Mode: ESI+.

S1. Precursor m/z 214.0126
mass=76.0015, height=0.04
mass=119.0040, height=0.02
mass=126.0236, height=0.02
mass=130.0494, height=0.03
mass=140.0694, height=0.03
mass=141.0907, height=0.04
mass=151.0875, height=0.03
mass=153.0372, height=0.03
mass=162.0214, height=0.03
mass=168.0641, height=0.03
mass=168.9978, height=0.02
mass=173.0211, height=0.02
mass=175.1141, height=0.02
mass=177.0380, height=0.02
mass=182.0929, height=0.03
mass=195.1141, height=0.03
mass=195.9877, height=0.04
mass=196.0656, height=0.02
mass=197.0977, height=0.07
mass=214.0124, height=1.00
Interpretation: Fragments with one fitting formula: 130.0494 C5H8NO3+. RT = 0.3 min

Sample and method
Organism or sample type: Mus musculus
Mass spectrometer: Bruker impact HD (Q-TOF)
Sample: time: embryonic day 17.5; material: maternal brain
Study: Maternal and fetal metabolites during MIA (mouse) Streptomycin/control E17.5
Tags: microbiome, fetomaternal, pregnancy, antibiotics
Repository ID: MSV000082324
